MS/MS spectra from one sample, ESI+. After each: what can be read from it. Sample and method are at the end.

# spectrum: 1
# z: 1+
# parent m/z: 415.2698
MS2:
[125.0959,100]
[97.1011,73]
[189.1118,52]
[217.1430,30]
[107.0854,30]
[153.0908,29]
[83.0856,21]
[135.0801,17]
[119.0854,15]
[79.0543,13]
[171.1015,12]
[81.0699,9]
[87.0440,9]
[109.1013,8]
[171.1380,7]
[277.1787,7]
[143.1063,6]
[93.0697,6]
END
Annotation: Ion formula probably C22H39O7+. Another ion of the same compound would help confirm this. (p = 0.51). Eluted at 5.3 min.
Annotated peaks: 79.0543: C6H7+ | 81.0699: C6H9+ | 83.0856: C6H11+ | 87.0440: C4H7O2+ | 93.0697: C7H9+ | 97.1011: C7H13+ | 107.0854: C8H11+ | 109.1013: C8H13+ | 119.0854: C9H11+ | 143.1063: C8H15O2+ | 153.0908: C9H13O2+ | 171.1015: C9H15O3+ | 171.1380: C10H19O2+ | 189.1118: C9H17O4+ | 217.1430: C11H21O4+

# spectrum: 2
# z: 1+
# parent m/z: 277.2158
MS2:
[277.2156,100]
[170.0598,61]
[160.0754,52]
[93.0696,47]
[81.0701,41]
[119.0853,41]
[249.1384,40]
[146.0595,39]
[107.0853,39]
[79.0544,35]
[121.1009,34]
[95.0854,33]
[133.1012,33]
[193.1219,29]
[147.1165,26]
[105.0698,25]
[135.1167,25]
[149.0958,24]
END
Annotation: Composition C18H29O2+; not identified further. (p = 0.99). Eluted at 5.4 min.
Annotated peaks: 79.0544: C6H7+ | 81.0701: C6H9+ | 93.0696: C7H9+ | 95.0854: C7H11+ | 105.0698: C8H9+ | 107.0853: C8H11+ | 119.0853: C9H11+ | 133.1012: C10H13+ | 135.1167: C10H15+ | 147.1165: C11H15+ | 149.0958: C10H13O+ | 193.1219: C12H17O2+ loss of C6H12 | 277.2156: precursor

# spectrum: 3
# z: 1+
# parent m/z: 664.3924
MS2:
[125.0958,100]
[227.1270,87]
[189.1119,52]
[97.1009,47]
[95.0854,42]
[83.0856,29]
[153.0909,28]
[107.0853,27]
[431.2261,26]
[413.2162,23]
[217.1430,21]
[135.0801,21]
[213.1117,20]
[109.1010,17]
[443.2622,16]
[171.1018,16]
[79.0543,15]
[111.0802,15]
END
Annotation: Ion C32H58NO13+, likely [M+NH4]+ of C32H54O13; structure open. This scan alone may not settle the call. (p = 0.75). Eluted at 5.6 min.
Annotated peaks: 79.0543: C6H7+ | 83.0856: C6H11+ | 95.0854: C7H11+ | 97.1009: C7H13+ | 107.0853: C8H11+ | 109.1010: C8H13+ | 111.0802: C7H11O+ | 153.0909: C9H13O2+ | 171.1018: C9H15O3+ | 189.1119: C9H17O4+ | 213.1117: C11H17O4+ | 217.1430: C11H21O4+ | 227.1270: C12H19O4+ | 413.2162: C21H33O8+ | 431.2261: C21H35O9+ | 443.2622: C23H39O8+

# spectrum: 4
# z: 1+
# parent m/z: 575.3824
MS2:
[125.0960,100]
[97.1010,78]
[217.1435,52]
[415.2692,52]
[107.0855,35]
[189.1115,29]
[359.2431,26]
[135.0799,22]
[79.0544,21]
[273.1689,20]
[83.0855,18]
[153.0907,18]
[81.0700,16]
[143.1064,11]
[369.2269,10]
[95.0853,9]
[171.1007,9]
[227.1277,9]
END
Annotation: Fragments with one fitting formula: 143.1064 C8H15O2+, 107.0855 C8H11+, 97.1010 C7H13+, 95.0853 C7H11+, 83.0855 C6H11+, 81.0700 C6H9+, 79.0544 C6H7+. Eluted at 5.9 min.

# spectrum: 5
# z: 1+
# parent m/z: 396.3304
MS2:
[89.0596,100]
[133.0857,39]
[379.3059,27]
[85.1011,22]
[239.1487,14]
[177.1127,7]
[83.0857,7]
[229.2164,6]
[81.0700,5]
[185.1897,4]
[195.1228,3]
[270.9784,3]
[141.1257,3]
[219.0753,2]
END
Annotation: [M+NH4]+ of C20H42O6; a weak lead is 2-[2-[2-[2-(2-decoxyethoxy)ethoxy]ethoxy]ethoxy]ethanol, CCCCCCCCCCOCCOCCOCCOCCOCCO or something close to it. Class: Organooxygen compounds. (p = 0.50). Eluted at 5.9 min.
Annotated peaks: 81.0700: C6H9+ | 83.0857: C6H11+ | 85.1011: C6H13+ | 89.0596: C4H9O2+ | 133.0857: C6H13O3+ | 177.1127: C8H17O4+ | 239.1487: C10H23O6+ | 379.3059: C20H43O6+ loss of NH3
Structure candidates for C20H42O6 [M+NH4]+, most likely first: 2-[2-[2-[2-(2-decoxyethoxy)ethoxy]ethoxy]ethoxy]ethanol, CCCCCCCCCCOCCOCCOCCOCCOCCO: 50% | CCCCC(C)CCCCOCCOCCOCCOCCOCCO: 6% | CCCCCCC(C)CCOCCOCCOCCOCCOCCO: 5% | CC(C)CCCCCCCOCCOCCOCCOCCOCCO: 4% | CCCCCC(C)CCCOCCOCCOCCOCCOCCO: 4% | none of these: 31%

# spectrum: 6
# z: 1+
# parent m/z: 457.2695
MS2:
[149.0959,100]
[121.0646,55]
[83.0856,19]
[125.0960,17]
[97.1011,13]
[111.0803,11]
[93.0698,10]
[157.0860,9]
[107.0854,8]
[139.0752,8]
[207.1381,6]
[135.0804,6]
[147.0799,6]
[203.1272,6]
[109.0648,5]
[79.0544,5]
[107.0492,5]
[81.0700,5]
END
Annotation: Formula candidates: C24H42O6P+, score 0.24. Fragments with one fitting formula: 157.0860 C8H13O3+, 149.0959 C10H13O+, 121.0646 C8H9O+, 111.0803 C7H11O+, 109.0648 C7H9O+, 107.0854 C8H11+, 107.0492 C7H7O+, 97.1011 C7H13+, 93.0698 C7H9+, 83.0856 C6H11+, 79.0544 C6H7+. Eluted at 5.9 min.

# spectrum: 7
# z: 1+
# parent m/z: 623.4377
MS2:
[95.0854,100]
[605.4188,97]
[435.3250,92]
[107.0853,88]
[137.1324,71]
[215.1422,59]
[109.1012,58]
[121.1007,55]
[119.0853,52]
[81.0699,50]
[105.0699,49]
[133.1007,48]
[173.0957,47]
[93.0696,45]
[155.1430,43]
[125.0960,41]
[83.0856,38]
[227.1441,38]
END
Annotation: Fragments with one fitting formula: 155.1430 C10H19O+, 137.1324 C10H17+, 133.1007 C10H13+, 119.0853 C9H11+, 109.1012 C8H13+, 107.0853 C8H11+, 105.0699 C8H9+, 95.0854 C7H11+, 93.0696 C7H9+, 83.0856 C6H11+, 81.0699 C6H9+. Eluted at 5.9 min.

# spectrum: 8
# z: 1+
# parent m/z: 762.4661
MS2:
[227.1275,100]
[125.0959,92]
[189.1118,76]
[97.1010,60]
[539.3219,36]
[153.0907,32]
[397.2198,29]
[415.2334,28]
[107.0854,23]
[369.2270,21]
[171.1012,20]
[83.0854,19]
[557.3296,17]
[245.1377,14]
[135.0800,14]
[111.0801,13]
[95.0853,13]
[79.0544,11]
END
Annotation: Fragments with one fitting formula: 171.1012 C9H15O3+, 111.0801 C7H11O+, 107.0854 C8H11+, 97.1010 C7H13+, 95.0853 C7H11+, 83.0854 C6H11+, 79.0544 C6H7+. Eluted at 6.0 min.

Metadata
Source given for the study: Homo sapiens
MS platform: Q Exactive
Preparation in this study: Surfaces swabbed about 1 min with ethanol-moistened swabs; metabolites extracted with ethanol; analysed by LC-MS on a Q Exactive.
Setting: house
Material: surface swab
Extract: ethanol
Data set: Homechem LCMS data
Keywords: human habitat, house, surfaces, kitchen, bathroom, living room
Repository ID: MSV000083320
